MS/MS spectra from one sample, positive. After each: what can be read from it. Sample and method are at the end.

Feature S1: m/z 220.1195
220.120 100 C10H14N5O+ precursor
214.980 1
202.108 5 C10H12N5+ (H2O lost)
202.071 1
201.975 1
196.970 1
191.989 1
178.026 1
174.112 2
174.097 2
160.062 2 C7H6N5+ (C3H8O lost)
156.065 1
148.062 16 C6H6N5+ (C4H8O lost)
148.015 3
136.062 2 C5H6N5+ (C5H8O lost)
130.004 1
88.039 2
85.065 1 C5H9O+
84.960 2
84.081 2 C5H10N+
81.034 1 C5H5O+
70.065 2 C4H8N+
[M+H]+ of C10H13N5O; best candidate, uncertain: Zeatin, CC(=CCNc1nc[nH]c2ncnc1-2)CO. Likely class: Imidazopyrimidines. Confidence 0.58. Observed at 0.3 min.
Chance of each structure for C10H13N5O [M+H]+: Zeatin, CC(=CCNc1nc[nH]c2ncnc1-2)CO (58%); not listed (42%)

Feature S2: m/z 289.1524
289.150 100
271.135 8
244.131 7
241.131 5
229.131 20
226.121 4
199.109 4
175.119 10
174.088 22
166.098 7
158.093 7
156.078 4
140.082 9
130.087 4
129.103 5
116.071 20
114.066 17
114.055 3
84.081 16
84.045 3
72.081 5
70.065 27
Precursor loses CH3NO to 244.131, C2H4O2 to 229.131. Low-mass fragments fit 130.087 C6H12NO2+, 129.103 C6H13N2O+, 116.071 C5H10NO2+, 114.055 C5H8NO2+, 84.081 C5H10N+, 84.045 C4H6NO+, 72.081 C4H10N+, 70.065 C4H8N+. Formula: undetermined. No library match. Observed at 0.3 min.

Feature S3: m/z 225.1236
225.123 48 C11H17N2O3+ precursor
219.985 8
186.968 4
166.050 18 C8H8NO3+ (C3H9N lost)
130.086 58 C6H12NO2+ (C5H5NO lost)
96.044 24 C5H6NO+
84.960 5
84.081 100 C5H10N+
70.065 7 C4H8N+
The ion is C11H17N2O3+. Likely class: Carboxylic acids and derivatives. Confidence 1.00. Observed at 0.3 min.
Chance of each structure: 2-amino-6-(3-hydroxypyridin-1-ium-1-yl)hexanoic acid, NC(CCCC[n+]1cccc(O)c1)C(=O)O as [M]+ (30%); NC(CCCCn1ccc(=O)cc1)C(=O)O as [M+H]+ (in silico) (4%); not listed (66%)

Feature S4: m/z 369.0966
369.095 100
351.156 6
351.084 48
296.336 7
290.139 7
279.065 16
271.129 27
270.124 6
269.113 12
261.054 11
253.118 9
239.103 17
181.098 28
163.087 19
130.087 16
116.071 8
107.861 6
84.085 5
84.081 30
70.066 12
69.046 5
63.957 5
Low-mass fragments fit 130.087 C6H12NO2+, 116.071 C5H10NO2+, 84.081 C5H10N+, 70.066 C4H8N+. Candidate ion formulas, none certain: C12H21N2O9S+ (score 0.24, explains 72%); C15H18ClN4O5+ (score 0.09, explains 76%). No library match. Observed at 0.4 min.

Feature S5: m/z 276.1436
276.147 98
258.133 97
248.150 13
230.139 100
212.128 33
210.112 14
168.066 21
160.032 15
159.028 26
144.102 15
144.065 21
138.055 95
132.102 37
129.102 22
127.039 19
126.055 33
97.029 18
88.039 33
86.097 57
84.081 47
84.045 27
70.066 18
Precursor loses H2O to 258.133, CH2O2 to 230.139, CH2O2 + H2O to 212.128, C5H8O4 to 144.102. Low-mass fragments fit 144.065 C6H10NO3+, 132.102 C6H14NO2+, 129.102 C6H13N2O+, 127.039 C6H7O3+, 97.029 C5H5O2+, 88.039 C3H6NO2+, 86.097 C5H12N+, 84.081 C5H10N+, 84.045 C4H6NO+, 70.066 C4H8N+. Formula: undetermined. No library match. Observed at 0.4 min.

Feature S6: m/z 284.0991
266.064 6
152.057 100 C5H6N5O+
136.076 4 C8H10NO+
129.102 5
120.081 5 C8H10N+
116.071 8 C5H10NO2+
111.044 6 C6H7O2+
111.036 4
110.071 10 C5H8N3+
86.097 6
84.081 21 C5H10N+
84.045 5 C4H6NO+
72.081 6 C4H10N+
70.065 13 C4H8N+
[M+H]+ of C10H13N5O5; best candidate, uncertain: Guanosine, Nc1nc2c(ncn2C2OC(CO)C(O)C2O)c(=O)[nH]1. Likely class: Purine nucleosides. Confidence 0.64. Observed at 0.4 min.
Chance of each structure for C10H13N5O5 [M+H]+: Guanosine, Nc1nc2c(ncn2C2OC(CO)C(O)C2O)c(=O)[nH]1 (64%); not listed (36%)

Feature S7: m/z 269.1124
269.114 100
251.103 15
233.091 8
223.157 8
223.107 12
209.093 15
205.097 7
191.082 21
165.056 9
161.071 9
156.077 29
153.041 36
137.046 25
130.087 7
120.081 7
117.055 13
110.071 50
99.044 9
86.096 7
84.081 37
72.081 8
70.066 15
Precursor loses H2O to 251.103, 2 H2O to 233.091, CH2O2 to 223.107, CH2O2 + H2O to 205.097. Low-mass fragments fit 130.087 C6H12NO2+, 120.081 C8H10N+, 117.055 C5H9O3+, 86.096 C5H12N+, 84.081 C5H10N+, 72.081 C4H10N+, 70.066 C4H8N+. Formula: undetermined. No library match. Observed at 0.4 min.

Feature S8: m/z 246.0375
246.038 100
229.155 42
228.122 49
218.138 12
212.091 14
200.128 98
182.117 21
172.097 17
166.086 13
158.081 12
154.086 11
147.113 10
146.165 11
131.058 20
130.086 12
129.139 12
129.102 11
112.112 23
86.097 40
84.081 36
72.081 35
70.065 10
Formula: undetermined. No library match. Observed at 0.5 min.

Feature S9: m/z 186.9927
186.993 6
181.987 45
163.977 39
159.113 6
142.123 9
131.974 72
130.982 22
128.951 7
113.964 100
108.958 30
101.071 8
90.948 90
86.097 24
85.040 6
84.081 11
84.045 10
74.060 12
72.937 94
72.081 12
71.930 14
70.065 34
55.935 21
Likely inorganic or metal-containing ion. Confidence 0.80. Observed at 0.5 min.

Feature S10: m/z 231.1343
231.134 23 C10H19N2O4+ precursor
185.129 100 C9H17N2O2+ (CH2O2 lost)
139.123 41 C8H15N2+ (C2H4O4 lost)
85.076 5 C4H9N2+
70.065 5 C4H8N+
[M+H]+ of C10H18N2O4; best candidate, uncertain: CC(C)C(NN1CCCC1C(=O)O)C(=O)O. Likely class: Carboxylic acids and derivatives. Confidence 0.69. Observed at 0.6 min.
Chance of each structure for C10H18N2O4 [M+H]+: CC(C)C(NN1CCCC1C(=O)O)C(=O)O (69%); 2-(1-carboxybutyldiazenyl)pentanoic acid, CCCC(N=NC(CCC)C(=O)O)C(=O)O (6%); not listed (25%)

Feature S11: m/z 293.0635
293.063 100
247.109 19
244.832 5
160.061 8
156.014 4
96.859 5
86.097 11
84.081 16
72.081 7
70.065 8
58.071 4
Low-mass fragments fit 86.097 C5H12N+, 84.081 C5H10N+, 72.081 C4H10N+, 70.065 C4H8N+. Formula: undetermined. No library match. Observed at 0.6 min.

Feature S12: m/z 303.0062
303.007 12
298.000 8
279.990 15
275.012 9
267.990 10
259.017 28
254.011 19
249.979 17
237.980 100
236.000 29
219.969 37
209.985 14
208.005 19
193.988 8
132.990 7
Likely iron adduct ion: FeC12H11N2O4+. Confidence 0.75. Observed at 1.5 min.

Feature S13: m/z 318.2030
206.928 7
201.123 17 C9H17N2O3+
187.108 22 C8H15N2O3+
173.128 79 C8H17N2O2+
159.113 100 C7H15N2O2+
129.102 6 C6H13N2O+
87.055 19 C3H7N2O+
86.097 25 C5H12N+
84.081 6 C5H10N+
72.081 22 C4H10N+
[M+H]+ of C14H27N3O5; a weak lead is Ser-Val-Leu, CC(C)CC(NC(=O)C(NC(=O)C(N)CO)C(C)C)C(=O)O or something close to it. Likely class: Carboxylic acids and derivatives. Confidence 0.52. Observed at 2.0 min.
Chance of each structure for C14H27N3O5 [M+H]+: Ser-Val-Ile, CCC(C)C(NC(=O)C(NC(=O)C(N)CO)C(C)C)C(=O)O (20%); Ser-Val-Leu, CC(C)CC(NC(=O)C(NC(=O)C(N)CO)C(C)C)C(=O)O (15%); Ser-Leu-Val, CC(C)CC(NC(=O)C(N)CO)C(=O)NC(C(=O)O)C(C)C (7%); not listed (58%)

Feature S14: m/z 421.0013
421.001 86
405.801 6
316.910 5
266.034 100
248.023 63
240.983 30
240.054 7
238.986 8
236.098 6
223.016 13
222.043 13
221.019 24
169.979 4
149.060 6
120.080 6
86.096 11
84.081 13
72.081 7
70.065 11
Low-mass fragments fit 120.080 C8H10N+, 86.096 C5H12N+, 84.081 C5H10N+, 72.081 C4H10N+, 70.065 C4H8N+. Formula: undetermined. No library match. Observed at 2.2 min.

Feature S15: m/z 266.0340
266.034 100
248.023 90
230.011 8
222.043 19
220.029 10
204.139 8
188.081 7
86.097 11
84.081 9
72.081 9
Precursor loses H2O to 248.023, CO2 to 222.043, CH2O2 to 220.029. Candidate ion formulas, none certain: C8H12NO7S+ (score 0.51, explains 84%). The first would be C8H11NO7S as [M+H]+. If C8H12NO7S+: fragment formulas: 248.023 C8H10NO6S+, 230.011 C8H8NO5S+, 222.043 C7H12NO5S+, 220.029 C7H10NO5S+, 86.097 C5H12N+, 84.081 C5H10N+, 72.081 C4H10N+. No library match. Observed at 2.3 min.

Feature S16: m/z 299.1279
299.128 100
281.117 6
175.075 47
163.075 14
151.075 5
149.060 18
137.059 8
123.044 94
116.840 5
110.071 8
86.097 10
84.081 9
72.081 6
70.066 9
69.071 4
Low-mass fragments fit 86.097 C5H12N+, 84.081 C5H10N+, 72.081 C4H10N+, 70.066 C4H8N+. Formula: undetermined. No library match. Observed at 2.4 min.

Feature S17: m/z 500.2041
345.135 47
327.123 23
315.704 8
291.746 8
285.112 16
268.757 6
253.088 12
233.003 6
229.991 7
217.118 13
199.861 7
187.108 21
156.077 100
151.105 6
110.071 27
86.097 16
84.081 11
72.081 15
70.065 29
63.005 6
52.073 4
Low-mass fragments fit 86.097 C5H12N+, 84.081 C5H10N+, 72.081 C4H10N+, 70.065 C4H8N+. Formula: undetermined. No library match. Observed at 2.4 min.

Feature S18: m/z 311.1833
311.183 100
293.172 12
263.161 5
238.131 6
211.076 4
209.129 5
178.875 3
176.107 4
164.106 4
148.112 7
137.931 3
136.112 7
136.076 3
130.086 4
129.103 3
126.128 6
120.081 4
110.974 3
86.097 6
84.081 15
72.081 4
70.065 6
Precursor loses H2O to 293.172. Candidate ion formulas, none certain: C13H23N6O3+ (score 0.54, explains 88%). The first would be C13H22N6O3 as [M+H]+. If C13H23N6O3+: peaks explained: 293.172 C13H21N6O2+, 263.161 C12H19N6O+, 209.129 C11H17N2O2+, 164.106 C10H14NO+, 148.112 C10H14N+, 136.112 C9H14N+, 136.076 C8H10NO+, 130.086 C6H12NO2+, 129.103 C6H13N2O+, 126.128 C8H16N+, 120.081 C8H10N+, 86.097 C5H12N+, 84.081 C5H10N+, 72.081 C4H10N+, 70.065 C4H8N+. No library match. Observed at 2.4 min.

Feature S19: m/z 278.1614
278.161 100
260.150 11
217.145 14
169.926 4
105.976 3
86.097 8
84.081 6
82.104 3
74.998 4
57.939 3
Precursor loses H2O to 260.150. Low-mass fragments fit 86.097 C5H12N+, 84.081 C5H10N+. Formula: undetermined. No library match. Observed at 2.5 min.

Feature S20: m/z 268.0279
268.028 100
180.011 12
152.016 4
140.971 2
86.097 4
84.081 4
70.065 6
Candidate ion formulas, none certain: C8H11FNO6S+ (score 0.77, explains 86%); C13H12Cl2NO+ (score 0.13, explains 88%). The first would be C8H10FNO6S as [M+H]+. If C8H11FNO6S+: peaks explained: 180.011 C8H6NO2S+, 152.016 C7H6NOS+, 84.081 C5H10N+, 70.065 C4H8N+. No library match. Observed at 2.5 min.

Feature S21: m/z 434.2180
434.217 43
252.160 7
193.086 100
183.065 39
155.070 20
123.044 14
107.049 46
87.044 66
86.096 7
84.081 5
Candidate ion formulas, none certain: C23H32NO7+ (score 0.71, explains 90%). If C23H32NO7+: main product ions: 252.160 C14H22NO3+, 193.086 C11H13O3+, 183.065 C9H11O4+, 155.070 C8H11O3+, 123.044 C7H7O2+, 107.049 C7H7O+, 87.044 C4H7O2+, 86.096 C5H12N+, 84.081 C5H10N+. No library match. Observed at 2.5 min.

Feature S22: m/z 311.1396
294.112 41 C18H16NO3+ (NH3 lost)
248.108 5 C17H14NO+ (CH5NO2 lost)
234.091 20 C16H12NO+ (C2H7NO2 lost)
205.097 14 C11H13N2O2+
200.070 4 C12H10NO2+
188.071 40 C11H10NO2+
146.060 6 C9H8NO+
130.065 100 C9H8N+
107.049 33 C7H7O+
[M+H]+ of C18H18N2O3; a weak lead is O=C(O)C(Cc1c[nH]c2ccccc12)NCc1ccc(O)cc1 or something close to it. Confidence 0.52. Observed at 2.5 min.
Chance of each structure for C18H18N2O3 [M+H]+: O=C(O)C(Cc1c[nH]c2ccccc12)NCc1ccc(O)cc1 (31%); not listed (69%)

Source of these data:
Organism: Homo sapiens
Acquired on: Q Exactive
Sample: material: feces; treatment: Rox diet; time: 14 days after diet start; clinical group: rheumatoid arthritis
Dataset: Pilot Data - Human Rheumatoid arthritis
Tags: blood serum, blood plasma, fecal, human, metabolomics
